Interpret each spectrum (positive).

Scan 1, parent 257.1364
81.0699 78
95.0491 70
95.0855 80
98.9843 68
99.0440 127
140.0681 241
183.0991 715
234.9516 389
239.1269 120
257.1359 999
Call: Mass differences fit H2O to 239.1269. Low-mass fragments fit 99.0440 C5H7O2+, 95.0855 C7H11+, 95.0491 C6H7O+, 81.0699 C6H9+. Retention 90 s.

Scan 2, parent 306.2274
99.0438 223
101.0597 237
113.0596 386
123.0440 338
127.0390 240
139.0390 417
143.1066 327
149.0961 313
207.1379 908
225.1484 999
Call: Tentative composition C15H32NO5+. The call may need more than this one scan. Retention 89 s.

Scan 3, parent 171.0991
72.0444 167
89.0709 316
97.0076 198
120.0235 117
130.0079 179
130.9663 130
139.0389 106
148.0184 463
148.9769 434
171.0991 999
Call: No annotation. Retention 94 s.

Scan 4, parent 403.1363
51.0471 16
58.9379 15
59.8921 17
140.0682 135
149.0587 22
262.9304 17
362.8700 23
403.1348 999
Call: Tentative composition C19H24NaO8+. This scan alone may not settle the call. Retention 94 s.

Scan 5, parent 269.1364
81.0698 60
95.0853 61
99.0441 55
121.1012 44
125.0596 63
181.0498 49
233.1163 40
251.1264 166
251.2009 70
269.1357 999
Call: Mass differences fit H2O to 251.1264, 2 H2O to 233.1163. Tentative composition C12H22NaO5+. This ion alone may not settle the call. Retention 94 s.

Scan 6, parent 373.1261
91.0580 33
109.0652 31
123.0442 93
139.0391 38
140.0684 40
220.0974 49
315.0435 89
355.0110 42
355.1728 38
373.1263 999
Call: Low-mass fragments fit 139.0391 C7H7O3+, 123.0442 C7H7O2+, 109.0652 C7H9O+. Retention 93 s.

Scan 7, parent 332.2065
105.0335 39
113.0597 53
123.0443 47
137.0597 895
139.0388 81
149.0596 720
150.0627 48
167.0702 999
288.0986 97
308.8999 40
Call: Ion C16H30NO6+, likely [M+NH4]+ of C16H26O6; structure open. This scan alone may not settle the call. Retention 91 s.

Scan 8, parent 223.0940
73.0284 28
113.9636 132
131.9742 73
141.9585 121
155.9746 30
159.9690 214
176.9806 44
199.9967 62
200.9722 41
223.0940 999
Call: Tentative composition C10H16NaO4+. This ion alone may not settle the call. Retention 90 s.

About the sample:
Source given for the study: built environment
Acquired on: Q Exactive
Method: C18 positive ESI Q Exactive Plus
Extract: 50% ethanol
Project: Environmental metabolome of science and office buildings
